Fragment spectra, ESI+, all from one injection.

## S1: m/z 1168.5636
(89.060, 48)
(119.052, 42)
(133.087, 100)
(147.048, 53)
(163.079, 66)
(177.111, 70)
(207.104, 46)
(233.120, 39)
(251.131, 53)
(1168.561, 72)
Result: Small ions: 89.060 C4H9O2+. RT = 467 s

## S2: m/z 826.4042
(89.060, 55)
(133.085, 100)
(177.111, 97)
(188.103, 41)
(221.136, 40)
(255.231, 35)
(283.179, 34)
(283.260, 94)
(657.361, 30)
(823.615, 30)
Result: Small ions: 89.060 C4H9O2+. RT = 581 s

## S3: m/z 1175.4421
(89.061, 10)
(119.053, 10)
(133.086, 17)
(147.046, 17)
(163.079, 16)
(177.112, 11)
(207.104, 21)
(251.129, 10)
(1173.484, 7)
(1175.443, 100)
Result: Unassigned. RT = 551 s

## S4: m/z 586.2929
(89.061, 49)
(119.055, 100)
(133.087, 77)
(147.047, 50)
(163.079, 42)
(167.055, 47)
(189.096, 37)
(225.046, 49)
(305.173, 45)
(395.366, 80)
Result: Small ions: 89.061 C4H9O2+. RT = 524 s

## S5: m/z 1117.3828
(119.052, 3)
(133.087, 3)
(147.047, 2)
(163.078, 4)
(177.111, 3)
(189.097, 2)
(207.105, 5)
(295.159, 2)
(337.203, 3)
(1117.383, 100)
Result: No annotation. RT = 577 s

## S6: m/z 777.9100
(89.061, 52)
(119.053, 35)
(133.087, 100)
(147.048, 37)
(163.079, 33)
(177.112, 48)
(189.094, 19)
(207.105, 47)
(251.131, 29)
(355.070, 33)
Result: Small ions: 89.061 C4H9O2+. RT = 450 s

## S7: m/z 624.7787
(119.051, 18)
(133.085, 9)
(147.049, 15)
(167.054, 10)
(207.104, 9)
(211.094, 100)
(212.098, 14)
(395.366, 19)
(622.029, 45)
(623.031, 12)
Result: Unassigned. RT = 550 s

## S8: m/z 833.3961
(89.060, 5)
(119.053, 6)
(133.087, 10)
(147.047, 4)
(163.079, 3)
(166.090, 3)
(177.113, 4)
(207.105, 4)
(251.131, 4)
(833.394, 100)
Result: Small ions: 89.060 C4H9O2+. RT = 513 s

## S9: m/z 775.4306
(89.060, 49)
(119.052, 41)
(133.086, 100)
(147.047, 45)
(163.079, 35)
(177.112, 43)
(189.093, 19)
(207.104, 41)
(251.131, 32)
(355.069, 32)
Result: Small ions: 89.060 C4H9O2+. RT = 451 s

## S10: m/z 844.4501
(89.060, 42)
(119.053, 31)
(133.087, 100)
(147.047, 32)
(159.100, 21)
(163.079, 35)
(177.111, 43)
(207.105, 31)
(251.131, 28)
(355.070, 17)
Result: Small ions: 89.060 C4H9O2+. RT = 448 s

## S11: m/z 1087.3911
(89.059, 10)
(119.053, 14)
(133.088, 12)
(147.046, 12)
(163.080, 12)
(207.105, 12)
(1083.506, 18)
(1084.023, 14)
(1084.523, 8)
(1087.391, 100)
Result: Small ions: 89.059 C4H9O2+. RT = 554 s

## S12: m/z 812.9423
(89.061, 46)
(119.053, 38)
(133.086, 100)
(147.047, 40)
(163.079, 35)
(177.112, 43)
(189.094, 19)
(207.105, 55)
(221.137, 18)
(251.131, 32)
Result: Small ions: 89.061 C4H9O2+. RT = 481 s

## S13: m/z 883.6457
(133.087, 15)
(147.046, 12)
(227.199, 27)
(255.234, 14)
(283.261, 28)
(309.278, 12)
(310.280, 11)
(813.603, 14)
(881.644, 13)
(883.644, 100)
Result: No annotation. RT = 579 s

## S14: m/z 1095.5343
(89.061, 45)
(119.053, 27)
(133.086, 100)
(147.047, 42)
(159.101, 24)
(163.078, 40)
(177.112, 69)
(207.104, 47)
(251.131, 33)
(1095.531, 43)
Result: Small ions: 89.061 C4H9O2+. RT = 584 s

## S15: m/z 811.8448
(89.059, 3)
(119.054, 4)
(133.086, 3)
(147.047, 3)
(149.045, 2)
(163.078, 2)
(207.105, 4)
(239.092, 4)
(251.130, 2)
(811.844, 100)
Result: Small ions: 89.059 C4H9O2+. RT = 598 s

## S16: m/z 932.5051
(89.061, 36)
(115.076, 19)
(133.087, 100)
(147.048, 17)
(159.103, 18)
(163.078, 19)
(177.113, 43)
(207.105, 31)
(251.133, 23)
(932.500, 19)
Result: Small ions: 115.076 C6H11O2+. RT = 443 s

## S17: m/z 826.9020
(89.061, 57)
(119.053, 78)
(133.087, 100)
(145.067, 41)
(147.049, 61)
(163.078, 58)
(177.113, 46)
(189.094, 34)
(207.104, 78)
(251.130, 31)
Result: Unassigned. RT = 565 s

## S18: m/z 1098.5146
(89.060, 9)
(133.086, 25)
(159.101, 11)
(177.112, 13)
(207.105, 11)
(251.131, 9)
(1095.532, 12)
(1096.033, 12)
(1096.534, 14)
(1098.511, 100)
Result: Small ions: 89.060 C4H9O2+. RT = 585 s

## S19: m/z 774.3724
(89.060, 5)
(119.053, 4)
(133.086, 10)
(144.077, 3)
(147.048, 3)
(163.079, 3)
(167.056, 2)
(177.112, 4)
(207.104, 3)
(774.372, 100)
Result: Small ions: 89.060 C4H9O2+. RT = 485 s

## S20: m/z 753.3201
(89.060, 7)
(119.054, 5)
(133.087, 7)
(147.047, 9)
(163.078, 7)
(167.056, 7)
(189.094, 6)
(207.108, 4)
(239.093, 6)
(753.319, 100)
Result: Small ions: 89.060 C4H9O2+. RT = 572 s

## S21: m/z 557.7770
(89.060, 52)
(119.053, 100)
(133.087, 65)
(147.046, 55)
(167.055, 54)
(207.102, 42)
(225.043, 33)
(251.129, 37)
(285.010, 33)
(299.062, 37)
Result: Small ions: 89.060 C4H9O2+. RT = 462 s

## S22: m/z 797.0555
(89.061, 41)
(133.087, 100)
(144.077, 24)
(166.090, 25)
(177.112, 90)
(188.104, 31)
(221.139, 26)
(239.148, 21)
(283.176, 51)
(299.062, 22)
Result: Small ions: 144.077 C5H10N3O2+. RT = 583 s

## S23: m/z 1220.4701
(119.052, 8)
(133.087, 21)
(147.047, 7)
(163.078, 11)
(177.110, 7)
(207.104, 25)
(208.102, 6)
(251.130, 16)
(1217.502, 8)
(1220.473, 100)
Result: No confident match or formula. RT = 550 s

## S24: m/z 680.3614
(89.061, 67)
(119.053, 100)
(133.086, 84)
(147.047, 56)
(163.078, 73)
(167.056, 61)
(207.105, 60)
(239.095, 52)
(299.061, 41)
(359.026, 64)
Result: Small ions: 89.061 C4H9O2+. RT = 491 s

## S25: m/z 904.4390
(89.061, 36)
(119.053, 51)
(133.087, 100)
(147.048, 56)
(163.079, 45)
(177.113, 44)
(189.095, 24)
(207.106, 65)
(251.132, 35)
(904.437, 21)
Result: Not annotated. RT = 563 s

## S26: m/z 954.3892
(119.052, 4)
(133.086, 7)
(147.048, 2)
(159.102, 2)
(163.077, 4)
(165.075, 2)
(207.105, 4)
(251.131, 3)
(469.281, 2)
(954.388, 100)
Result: No annotation. RT = 472 s

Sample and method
Source: Homo sapiens
Instrument: maXis
Material: hand skin swab
Extract: methanol 100%
Treatment: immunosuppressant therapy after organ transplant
Clinical group: transplant recipients, chronic illness
Time: clinic visit
Side: Right
Method: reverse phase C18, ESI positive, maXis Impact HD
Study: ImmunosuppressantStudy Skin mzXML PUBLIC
